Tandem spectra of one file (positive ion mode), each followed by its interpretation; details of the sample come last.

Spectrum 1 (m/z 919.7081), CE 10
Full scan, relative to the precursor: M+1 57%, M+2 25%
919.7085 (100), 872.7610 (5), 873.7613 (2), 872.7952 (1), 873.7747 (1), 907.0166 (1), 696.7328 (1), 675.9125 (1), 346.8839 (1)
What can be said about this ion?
Best ion formula, uncertain: C57H100KO6+. This ion alone may not settle the call. Elutes at 742 s.

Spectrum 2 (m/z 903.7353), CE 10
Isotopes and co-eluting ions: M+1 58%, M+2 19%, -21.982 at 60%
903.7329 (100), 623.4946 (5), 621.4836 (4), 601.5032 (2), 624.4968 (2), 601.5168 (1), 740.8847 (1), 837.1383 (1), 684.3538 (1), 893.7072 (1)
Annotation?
Ion formula C57H100NaO6+; adduct and structure open. A better scan would help confirm this. Elutes at 729 s.

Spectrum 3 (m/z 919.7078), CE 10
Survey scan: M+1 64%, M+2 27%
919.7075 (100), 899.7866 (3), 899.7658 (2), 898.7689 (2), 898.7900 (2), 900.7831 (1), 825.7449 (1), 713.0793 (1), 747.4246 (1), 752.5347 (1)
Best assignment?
Ion formula C57H100KO6+; adduct and structure open. This ion alone may not settle the call. Elutes at 726 s.

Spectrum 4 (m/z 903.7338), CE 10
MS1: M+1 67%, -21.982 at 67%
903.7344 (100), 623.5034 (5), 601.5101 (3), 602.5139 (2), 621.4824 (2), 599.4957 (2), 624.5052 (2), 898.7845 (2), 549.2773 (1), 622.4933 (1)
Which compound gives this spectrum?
Best ion formula, uncertain: C57H100NaO6+. A better scan would help confirm this. Elutes at 737 s.

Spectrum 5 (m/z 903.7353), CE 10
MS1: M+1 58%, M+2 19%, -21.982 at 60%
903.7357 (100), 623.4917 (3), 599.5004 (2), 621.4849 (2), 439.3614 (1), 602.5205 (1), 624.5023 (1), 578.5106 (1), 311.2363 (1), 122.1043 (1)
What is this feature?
Ion formula C57H100NaO6+; adduct and structure open. This ion alone may not settle the call. Elutes at 728 s.

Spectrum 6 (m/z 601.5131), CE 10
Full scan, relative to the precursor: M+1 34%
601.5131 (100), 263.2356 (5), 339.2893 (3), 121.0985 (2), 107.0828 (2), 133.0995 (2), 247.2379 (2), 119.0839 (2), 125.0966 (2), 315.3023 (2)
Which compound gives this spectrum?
Assigned ions: 339.2893 C21H39O3+, 263.2356 C18H31O+, 125.0966 C8H13O+. Best ion formula, uncertain: C39H69O4+. Elutes at 732 s.

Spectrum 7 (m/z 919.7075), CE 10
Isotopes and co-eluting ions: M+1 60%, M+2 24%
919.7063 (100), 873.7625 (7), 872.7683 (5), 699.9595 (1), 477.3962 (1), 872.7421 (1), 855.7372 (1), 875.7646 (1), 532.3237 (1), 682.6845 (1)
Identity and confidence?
Best ion formula, uncertain: C57H100KO6+. This ion alone may not settle the call. Elutes at 740 s.

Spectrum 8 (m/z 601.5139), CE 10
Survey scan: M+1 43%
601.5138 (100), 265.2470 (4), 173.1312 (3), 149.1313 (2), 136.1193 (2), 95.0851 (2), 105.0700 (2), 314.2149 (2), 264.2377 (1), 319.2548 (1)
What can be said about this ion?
Best ion formula, uncertain: C39H69O4+. A better scan would help confirm this. Elutes at 735 s.

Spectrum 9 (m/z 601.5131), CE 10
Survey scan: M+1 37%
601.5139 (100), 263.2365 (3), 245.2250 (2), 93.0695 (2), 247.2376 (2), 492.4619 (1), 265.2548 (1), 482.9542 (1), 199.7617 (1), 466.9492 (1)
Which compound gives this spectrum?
Best ion formula, uncertain: C39H69O4+. Elutes at 730 s.

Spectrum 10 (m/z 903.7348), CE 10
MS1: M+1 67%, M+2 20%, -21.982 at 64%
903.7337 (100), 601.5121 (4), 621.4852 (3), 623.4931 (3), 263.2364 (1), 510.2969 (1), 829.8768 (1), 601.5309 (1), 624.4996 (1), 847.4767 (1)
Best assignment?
Ion formula C57H100NaO6+; adduct and structure open. A better scan would help confirm this. Elutes at 727 s.

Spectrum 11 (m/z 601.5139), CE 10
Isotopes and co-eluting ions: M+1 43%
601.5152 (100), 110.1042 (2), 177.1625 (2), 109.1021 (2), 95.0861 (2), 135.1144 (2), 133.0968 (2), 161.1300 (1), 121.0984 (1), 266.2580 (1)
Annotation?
Peaks explained: 177.1625 C13H21+, 95.0861 C7H11+. Best ion formula, uncertain: C39H69O4+. Elutes at 736 s.

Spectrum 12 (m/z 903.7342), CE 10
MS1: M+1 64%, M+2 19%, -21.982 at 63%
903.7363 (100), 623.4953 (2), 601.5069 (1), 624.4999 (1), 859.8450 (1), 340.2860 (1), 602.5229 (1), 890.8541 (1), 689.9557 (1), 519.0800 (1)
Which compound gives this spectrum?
Ion formula C57H100NaO6+; adduct and structure open. A better scan would help confirm this. Elutes at 725 s.

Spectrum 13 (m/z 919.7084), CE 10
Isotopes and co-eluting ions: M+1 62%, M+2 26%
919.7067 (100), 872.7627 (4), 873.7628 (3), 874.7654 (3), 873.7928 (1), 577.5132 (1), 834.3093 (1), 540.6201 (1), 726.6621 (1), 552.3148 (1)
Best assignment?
Best ion formula, uncertain: C57H100KO6+. This ion alone may not settle the call. Elutes at 732 s.

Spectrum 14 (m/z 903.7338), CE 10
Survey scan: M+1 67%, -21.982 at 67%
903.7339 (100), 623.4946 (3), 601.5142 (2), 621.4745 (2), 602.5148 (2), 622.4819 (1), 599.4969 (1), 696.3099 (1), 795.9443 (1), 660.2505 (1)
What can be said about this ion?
Ion formula C57H100NaO6+; adduct and structure open. A better scan would help confirm this. Elutes at 739 s.

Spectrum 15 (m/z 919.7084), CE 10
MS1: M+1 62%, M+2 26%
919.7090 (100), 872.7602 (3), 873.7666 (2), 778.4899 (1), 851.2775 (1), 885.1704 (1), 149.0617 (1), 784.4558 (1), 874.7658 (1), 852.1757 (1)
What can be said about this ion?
Best ion formula, uncertain: C57H100KO6+. This ion alone may not settle the call. Elutes at 733 s.

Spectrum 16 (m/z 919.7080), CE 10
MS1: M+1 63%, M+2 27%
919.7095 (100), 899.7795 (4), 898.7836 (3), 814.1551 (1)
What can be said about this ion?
Ion formula C57H100KO6+; adduct and structure open. This ion alone may not settle the call. Elutes at 724 s.

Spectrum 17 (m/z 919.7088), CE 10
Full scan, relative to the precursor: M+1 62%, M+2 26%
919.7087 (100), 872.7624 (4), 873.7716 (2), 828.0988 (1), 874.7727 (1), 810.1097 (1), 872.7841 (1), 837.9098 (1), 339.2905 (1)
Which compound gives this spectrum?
Best ion formula, uncertain: C57H100KO6+. This ion alone may not settle the call. Elutes at 729 s.

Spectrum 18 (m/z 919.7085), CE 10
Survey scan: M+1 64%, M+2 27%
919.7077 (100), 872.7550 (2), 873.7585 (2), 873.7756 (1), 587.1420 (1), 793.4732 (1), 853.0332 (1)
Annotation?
Best ion formula, uncertain: C57H100KO6+. This ion alone may not settle the call. Elutes at 739 s.

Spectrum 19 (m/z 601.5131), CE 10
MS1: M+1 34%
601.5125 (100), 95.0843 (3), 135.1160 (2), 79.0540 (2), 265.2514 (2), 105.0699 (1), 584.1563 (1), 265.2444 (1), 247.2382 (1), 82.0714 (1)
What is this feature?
Best ion formula, uncertain: C39H69O4+. A better scan would help confirm this. Elutes at 733 s.

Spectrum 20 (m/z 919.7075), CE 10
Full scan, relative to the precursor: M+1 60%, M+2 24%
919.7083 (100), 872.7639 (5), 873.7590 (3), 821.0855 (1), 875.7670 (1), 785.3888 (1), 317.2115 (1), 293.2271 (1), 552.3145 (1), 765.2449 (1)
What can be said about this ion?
Best ion formula, uncertain: C57H100KO6+. This ion alone may not settle the call. Elutes at 741 s.

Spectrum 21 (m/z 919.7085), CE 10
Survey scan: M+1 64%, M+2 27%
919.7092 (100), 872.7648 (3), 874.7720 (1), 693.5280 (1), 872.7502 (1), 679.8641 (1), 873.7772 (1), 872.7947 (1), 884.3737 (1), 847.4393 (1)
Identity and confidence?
Best ion formula, uncertain: C57H100KO6+. This ion alone may not settle the call. Elutes at 736 s.

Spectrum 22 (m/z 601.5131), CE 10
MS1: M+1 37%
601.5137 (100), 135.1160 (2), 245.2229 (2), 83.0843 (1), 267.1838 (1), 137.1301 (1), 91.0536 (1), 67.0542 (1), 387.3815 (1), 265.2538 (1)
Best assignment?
Best ion formula, uncertain: C39H69O4+. Elutes at 731 s.

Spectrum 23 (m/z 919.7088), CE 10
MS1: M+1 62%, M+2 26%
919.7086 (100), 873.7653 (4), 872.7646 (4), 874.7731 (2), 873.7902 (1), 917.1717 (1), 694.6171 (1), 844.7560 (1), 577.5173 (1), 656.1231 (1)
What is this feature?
Best ion formula, uncertain: C57H100KO6+. This ion alone may not settle the call. Elutes at 728 s.

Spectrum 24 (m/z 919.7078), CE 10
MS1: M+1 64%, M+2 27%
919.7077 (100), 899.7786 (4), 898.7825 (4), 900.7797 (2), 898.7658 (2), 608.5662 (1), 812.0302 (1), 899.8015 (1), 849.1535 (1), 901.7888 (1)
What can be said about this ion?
Ion formula C57H100KO6+; adduct and structure open. This ion alone may not settle the call. Elutes at 727 s.

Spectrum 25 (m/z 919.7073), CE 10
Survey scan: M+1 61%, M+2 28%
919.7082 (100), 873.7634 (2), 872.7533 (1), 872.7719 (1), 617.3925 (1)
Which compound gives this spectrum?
Best ion formula, uncertain: C57H100KO6+. This ion alone may not settle the call. Elutes at 731 s.

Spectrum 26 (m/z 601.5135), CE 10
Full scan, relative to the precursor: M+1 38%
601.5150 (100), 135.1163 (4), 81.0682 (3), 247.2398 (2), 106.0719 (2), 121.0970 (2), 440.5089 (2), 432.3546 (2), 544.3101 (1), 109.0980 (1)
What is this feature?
Best ion formula, uncertain: C39H69O4+. A better scan would help confirm this. Elutes at 740 s.

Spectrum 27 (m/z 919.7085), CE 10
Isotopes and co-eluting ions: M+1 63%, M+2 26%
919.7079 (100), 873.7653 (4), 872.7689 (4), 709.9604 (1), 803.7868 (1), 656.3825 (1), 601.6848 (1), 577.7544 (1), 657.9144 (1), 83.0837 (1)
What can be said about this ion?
Best ion formula, uncertain: C57H100KO6+. This ion alone may not settle the call. Elutes at 734 s.

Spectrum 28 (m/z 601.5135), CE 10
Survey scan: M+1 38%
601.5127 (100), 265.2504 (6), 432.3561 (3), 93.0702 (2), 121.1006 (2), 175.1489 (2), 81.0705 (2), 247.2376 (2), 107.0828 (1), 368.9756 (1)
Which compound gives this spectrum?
Best ion formula, uncertain: C39H69O4+. Elutes at 741 s.

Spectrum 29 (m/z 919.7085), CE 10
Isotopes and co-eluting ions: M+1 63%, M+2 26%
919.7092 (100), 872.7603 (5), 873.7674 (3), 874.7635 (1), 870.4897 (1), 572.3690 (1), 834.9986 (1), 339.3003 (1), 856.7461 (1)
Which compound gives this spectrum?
Best ion formula, uncertain: C57H100KO6+. This ion alone may not settle the call. Elutes at 735 s.

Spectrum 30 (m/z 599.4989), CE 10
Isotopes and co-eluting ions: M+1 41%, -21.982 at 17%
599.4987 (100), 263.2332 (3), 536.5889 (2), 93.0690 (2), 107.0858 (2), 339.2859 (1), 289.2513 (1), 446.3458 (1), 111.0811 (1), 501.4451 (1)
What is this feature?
Best ion formula, uncertain: C39H67O4+. Elutes at 724 s.

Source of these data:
Instrument: Waters SYNAPT G2-S
